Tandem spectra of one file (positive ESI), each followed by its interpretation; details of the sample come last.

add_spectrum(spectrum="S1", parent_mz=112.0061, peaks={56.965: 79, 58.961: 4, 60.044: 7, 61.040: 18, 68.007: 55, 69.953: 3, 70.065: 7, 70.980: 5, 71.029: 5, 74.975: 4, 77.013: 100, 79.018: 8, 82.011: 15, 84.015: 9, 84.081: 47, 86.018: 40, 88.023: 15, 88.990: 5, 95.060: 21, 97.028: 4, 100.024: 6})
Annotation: Unassigned. Retention 0.8 min.

add_spectrum(spectrum="S2", charge_state="1+", parent_mz=202.1798, peaks={62.060: (11, "C2H8NO+ loss of C9H16O"), 85.064: (2, "C5H9O+ loss of C6H15NO"), 86.096: (2, "C5H12N+ loss of C6H12O2"), 101.950: 8, 102.091: (37, "C5H12NO+ loss of C6H12O"), 119.960: 4, 123.117: (2, "C9H15+ loss of C2H9NO2"), 137.971: 1, 144.080: 3, 156.174: (7, "C10H22N+ loss of CH2O2"), 160.987: 2, 161.107: 2, 202.180: (100, "C11H24NO2+ precursor")})
Annotation: Tentatively 4-Hydroxy-1-(2-hydroxyethyl)-2,2,6,6-tetramethylpiperidine, CC1(C)CC(O)CC(C)(C)N1CCO or a related isomer (C11H23NO2, [M+H]+). Estimated probability 0.57. Retention 1.0 min.
Ranked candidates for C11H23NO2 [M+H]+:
- 4-Hydroxy-1-(2-hydroxyethyl)-2,2,6,6-tetramethylpiperidine, CC1(C)CC(O)CC(C)(C)N1CCO, p=0.48
- 1-(2-hydroxyethyl)-2,2,5,5-tetramethylpiperidin-4-ol, CC1(C)CN(CCO)C(C)(C)CC1O, p=0.12
- 1-hydroxy-2,2,6-trimethyl-6-propylpiperidin-4-ol, CCCC1(C)CC(O)CC(C)(C)N1O, p=0.07
- 1-(2-hydroxyethyl)-2,2,5,6-tetramethylpiperidin-4-ol, CC1C(O)CC(C)(C)N(CCO)C1C, p=0.04
- other, p=0.29

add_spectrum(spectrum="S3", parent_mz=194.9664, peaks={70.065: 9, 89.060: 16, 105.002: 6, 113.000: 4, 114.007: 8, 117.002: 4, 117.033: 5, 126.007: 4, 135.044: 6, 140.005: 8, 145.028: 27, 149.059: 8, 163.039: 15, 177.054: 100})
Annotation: Unassigned. Retention 1.0 min.

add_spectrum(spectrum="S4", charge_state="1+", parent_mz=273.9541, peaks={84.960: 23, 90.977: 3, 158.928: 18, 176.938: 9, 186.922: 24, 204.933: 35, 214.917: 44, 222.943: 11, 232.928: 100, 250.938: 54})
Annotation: Reads as inorganic or metal-containing ion. Estimated probability 0.80. Retention 0.8 min.

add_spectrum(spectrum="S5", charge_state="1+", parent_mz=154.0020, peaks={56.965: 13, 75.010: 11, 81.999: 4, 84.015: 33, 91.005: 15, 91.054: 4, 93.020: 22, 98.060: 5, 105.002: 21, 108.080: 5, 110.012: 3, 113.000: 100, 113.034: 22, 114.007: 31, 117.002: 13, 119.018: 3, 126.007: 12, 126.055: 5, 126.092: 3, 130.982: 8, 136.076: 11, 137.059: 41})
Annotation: Mass differences fit CO to 126.007. Retention 1.1 min.

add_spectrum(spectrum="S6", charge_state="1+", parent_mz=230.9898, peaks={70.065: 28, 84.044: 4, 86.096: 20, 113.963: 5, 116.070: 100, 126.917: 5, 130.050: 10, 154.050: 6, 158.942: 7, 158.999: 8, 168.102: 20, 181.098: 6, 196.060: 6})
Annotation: Not annotated. Retention 1.0 min.

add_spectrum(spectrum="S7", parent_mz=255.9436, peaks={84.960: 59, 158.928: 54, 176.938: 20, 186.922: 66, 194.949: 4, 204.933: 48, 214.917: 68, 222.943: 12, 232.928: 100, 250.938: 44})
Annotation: Reads as inorganic or metal-containing ion. Estimated probability 0.80. Retention 0.8 min.

add_spectrum(spectrum="S8", charge_state="1+", parent_mz=247.0420, peaks={98.984: 15, 115.050: 5, 118.086: 2, 158.993: 2, 173.021: 3, 229.008: 2, 229.031: (52, "C7H10NaO7+ loss of H2O"), 247.042: (100, "C7H12NaO8+ precursor")})
Annotation: Ion C7H12NaO8+, likely [M+Na]+ of C7H12O8; structure open. This scan alone may not settle the call. Estimated probability 0.91. Retention 1.1 min.

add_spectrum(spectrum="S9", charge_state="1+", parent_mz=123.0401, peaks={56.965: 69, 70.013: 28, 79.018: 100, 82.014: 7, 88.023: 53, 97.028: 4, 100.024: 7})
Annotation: Probably not a sample metabolite as such: magnesium adduct ion, MgC4H7N2O+. Estimated probability 0.75. Retention 0.8 min.

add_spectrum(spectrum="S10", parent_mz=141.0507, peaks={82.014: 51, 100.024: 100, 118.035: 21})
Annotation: Probably not a sample metabolite as such: magnesium adduct ion, MgC4H9N2O2+. Estimated probability 0.66. Retention 0.8 min.

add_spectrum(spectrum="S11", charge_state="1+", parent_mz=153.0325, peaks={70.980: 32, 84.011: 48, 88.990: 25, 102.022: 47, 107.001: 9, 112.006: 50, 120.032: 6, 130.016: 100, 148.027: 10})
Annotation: Probably not a sample metabolite as such: magnesium adduct ion, MgC5H9N2S+. Estimated probability 0.64. Retention 0.8 min.

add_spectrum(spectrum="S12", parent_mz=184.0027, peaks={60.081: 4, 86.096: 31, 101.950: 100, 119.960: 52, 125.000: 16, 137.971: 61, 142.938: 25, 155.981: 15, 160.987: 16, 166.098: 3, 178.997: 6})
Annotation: Reads as inorganic or metal-containing ion. Estimated probability 0.80. Retention 1.1 min.

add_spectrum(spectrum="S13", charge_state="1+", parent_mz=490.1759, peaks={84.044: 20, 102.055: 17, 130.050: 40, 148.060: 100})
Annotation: Probably not a sample metabolite as such: magnesium adduct ion, MgC17H30N4O11+. Estimated probability 0.56. Retention 0.9 min.

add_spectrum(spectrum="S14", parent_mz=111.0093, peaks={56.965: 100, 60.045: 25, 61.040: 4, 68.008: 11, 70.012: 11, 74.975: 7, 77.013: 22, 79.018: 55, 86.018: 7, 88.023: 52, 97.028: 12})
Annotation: By mass alone: 79.018 C5H3O+, 60.045 C2H6NO+. Retention 0.8 min.

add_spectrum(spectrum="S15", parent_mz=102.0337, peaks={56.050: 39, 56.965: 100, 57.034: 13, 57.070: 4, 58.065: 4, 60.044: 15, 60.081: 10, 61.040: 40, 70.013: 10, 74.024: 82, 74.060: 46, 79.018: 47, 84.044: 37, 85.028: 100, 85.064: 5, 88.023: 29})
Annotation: Unknown. Retention 1.1 min.

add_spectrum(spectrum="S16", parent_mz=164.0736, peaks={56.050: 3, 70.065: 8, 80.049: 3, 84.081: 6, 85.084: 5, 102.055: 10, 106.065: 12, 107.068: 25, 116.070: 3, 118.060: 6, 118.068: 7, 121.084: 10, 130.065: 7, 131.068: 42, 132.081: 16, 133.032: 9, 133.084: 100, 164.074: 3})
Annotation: Composition C6H14NO2S+; not identified further. Retention 1.0 min.

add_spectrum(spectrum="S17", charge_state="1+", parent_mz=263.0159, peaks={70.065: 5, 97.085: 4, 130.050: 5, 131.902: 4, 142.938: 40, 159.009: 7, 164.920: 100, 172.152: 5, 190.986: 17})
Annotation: Composition C7H12KO8+; not identified further. Another ion of the same compound would help confirm this. Much of the strong signal is not assigned to this ion. Retention 1.1 min.

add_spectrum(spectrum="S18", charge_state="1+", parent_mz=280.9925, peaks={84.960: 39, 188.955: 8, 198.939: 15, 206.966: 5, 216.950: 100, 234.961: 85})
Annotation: Reads as inorganic or metal-containing ion. Estimated probability 0.80. Retention 0.8 min.

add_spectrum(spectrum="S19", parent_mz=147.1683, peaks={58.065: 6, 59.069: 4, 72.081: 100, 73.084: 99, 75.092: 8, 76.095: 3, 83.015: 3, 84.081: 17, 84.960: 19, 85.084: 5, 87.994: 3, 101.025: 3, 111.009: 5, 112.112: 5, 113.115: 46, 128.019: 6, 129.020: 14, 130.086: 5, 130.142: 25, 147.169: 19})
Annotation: Composition C7H20N3+; not identified further. What was isolated is the M+1 isotope of that ion. Retention 0.8 min.

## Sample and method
Species: Nicotiana benthamiana
Instrument: Q Exactive
Sample: genotype: empty vector control
Project: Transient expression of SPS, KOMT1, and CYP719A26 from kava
Tags: PmCYP719A26, kava
